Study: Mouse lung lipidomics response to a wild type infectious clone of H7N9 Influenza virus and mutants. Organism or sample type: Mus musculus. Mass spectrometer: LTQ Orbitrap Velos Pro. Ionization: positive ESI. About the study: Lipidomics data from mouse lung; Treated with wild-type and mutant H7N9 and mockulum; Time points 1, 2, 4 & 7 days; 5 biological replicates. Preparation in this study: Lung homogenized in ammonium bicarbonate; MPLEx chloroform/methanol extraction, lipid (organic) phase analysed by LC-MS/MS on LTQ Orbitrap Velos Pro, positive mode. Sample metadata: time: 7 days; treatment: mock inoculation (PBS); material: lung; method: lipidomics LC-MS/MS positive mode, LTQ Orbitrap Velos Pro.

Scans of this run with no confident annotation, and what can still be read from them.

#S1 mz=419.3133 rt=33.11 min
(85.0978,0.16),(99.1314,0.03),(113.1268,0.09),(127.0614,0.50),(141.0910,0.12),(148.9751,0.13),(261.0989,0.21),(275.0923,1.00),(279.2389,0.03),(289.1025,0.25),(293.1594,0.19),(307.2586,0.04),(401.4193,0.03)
Tentative composition C26H43O4+. This scan alone may not settle the call. Much of the strong signal is not assigned to this ion.

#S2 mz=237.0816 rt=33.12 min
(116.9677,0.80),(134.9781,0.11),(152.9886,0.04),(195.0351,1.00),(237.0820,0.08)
Probably not a sample metabolite as such: calcium adduct ion, CaC8H21O3S+. Estimated probability 0.93.

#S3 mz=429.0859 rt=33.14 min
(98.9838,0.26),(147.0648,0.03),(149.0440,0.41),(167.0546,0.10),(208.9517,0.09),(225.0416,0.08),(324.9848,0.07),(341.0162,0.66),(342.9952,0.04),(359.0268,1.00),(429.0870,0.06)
Reads as siloxane background ion. Estimated probability 0.95.

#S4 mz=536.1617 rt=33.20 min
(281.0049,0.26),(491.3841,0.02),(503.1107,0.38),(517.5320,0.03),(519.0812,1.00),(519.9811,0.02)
Reads as siloxane background ion. This scan alone may not settle the call. Estimated probability 0.93.

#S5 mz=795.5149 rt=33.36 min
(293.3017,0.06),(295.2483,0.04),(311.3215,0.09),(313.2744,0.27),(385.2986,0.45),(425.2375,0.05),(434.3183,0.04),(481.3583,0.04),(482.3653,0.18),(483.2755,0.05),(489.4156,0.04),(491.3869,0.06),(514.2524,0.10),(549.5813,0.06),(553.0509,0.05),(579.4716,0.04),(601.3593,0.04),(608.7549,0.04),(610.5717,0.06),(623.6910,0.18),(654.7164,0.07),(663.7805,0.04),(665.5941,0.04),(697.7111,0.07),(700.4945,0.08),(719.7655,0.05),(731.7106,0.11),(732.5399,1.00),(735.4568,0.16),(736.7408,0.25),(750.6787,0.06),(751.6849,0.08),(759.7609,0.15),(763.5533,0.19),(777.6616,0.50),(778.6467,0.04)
Tentative composition C44H76O10P+. This scan alone may not settle the call. Much of the strong signal is not assigned to this ion.

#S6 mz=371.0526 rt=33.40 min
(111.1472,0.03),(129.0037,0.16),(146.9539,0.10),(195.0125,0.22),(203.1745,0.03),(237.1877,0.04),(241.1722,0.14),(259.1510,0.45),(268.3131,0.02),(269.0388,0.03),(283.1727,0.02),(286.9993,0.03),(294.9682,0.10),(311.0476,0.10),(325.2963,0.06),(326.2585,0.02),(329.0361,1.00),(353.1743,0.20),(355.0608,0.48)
Reads as metal adduct ion. This scan alone may not settle the call. Estimated probability 0.76.

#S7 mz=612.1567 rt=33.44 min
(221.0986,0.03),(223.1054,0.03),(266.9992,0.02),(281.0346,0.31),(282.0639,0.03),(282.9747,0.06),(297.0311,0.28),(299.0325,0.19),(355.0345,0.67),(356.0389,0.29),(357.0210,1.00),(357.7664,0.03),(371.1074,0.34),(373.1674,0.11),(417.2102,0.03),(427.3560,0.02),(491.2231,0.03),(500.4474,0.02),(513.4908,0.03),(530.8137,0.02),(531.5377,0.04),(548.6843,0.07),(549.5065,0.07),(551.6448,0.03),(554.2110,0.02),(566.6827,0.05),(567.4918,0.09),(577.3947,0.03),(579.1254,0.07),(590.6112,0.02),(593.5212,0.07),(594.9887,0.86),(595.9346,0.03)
Reads as siloxane background ion. This scan alone may not settle the call. Estimated probability 0.93.

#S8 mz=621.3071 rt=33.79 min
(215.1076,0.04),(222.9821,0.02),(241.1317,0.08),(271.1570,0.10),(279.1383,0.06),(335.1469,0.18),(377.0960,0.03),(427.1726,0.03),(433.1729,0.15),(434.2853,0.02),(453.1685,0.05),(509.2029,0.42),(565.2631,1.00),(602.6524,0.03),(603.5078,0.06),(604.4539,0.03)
The ion is C33H51O7P2+. This scan alone may not settle the call.

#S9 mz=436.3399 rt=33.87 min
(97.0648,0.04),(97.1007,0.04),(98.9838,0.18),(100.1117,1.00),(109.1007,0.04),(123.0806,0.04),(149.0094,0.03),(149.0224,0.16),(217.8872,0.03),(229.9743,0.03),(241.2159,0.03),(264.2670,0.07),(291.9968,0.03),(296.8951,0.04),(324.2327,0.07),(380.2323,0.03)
Tentative formulas, best first: C26H46NO4+ (64% of fragment height). The first would be C26H45NO4 as [M+H]+. Under C26H46NO4+: assigned ions: 264.2670 C18H34N+, 149.0224 C8H5O3+, 123.0806 C8H11O+, 100.1117 C6H14N+, 97.1007 C7H13+.

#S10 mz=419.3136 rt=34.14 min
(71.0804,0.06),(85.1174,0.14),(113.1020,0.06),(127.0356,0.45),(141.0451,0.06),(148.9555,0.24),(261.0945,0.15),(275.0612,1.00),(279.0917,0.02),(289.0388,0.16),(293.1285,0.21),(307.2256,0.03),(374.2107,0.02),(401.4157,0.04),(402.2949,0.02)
The ion is C26H43O4+. This scan alone may not settle the call. Much of the strong signal is not assigned to this ion.

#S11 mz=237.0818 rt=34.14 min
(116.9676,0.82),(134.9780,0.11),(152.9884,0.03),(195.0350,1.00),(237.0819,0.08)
Probably not a sample metabolite as such: calcium adduct ion, CaC8H21O3S+. Estimated probability 0.93.

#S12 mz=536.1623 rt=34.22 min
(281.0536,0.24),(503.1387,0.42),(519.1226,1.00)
Reads as siloxane background ion. This scan alone may not settle the call. Estimated probability 0.93.

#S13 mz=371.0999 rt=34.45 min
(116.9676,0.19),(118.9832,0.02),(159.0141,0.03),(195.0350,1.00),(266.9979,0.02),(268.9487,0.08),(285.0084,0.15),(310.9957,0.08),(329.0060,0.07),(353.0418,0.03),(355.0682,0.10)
Reads as siloxane background ion. This scan alone may not settle the call. Estimated probability 0.93.

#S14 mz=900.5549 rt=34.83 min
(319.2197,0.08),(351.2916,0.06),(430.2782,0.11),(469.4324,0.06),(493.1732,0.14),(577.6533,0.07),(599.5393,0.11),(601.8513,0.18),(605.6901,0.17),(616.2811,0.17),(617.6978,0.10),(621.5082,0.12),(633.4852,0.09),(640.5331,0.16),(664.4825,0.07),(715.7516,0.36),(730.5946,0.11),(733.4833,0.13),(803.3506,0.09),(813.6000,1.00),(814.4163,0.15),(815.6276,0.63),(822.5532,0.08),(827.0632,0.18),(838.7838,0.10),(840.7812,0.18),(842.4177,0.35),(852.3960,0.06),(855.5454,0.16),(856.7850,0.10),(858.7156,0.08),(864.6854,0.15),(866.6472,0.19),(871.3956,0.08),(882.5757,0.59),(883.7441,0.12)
The ion is C47H83NO13P+. This ion alone may not settle the call. Much of the strong signal is not assigned to this ion.

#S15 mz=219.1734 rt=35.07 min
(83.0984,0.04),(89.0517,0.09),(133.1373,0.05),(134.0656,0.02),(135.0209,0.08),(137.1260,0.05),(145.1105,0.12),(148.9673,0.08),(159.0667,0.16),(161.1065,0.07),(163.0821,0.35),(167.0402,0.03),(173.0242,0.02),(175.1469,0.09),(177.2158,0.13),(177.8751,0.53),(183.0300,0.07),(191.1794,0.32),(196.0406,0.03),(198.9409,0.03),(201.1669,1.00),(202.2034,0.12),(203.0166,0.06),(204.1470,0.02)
Tentative composition C15H23O+. Much of the strong signal is not assigned to this ion.

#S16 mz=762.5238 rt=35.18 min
(184.0432,0.19),(185.0907,0.02),(399.3075,0.06) <C23H43O5+>,(424.4096,0.02),(476.4311,0.02),(505.2289,0.03),(577.5894,1.00) <C39H77O2+ (CNO8P lost)>,(578.6071,0.02),(621.6298,0.06),(727.0056,0.02),(744.6530,0.13),(745.5714,0.03)
Tentative composition C40H77NO10P+. Class: Glycerophospholipids. Estimated probability 0.79.
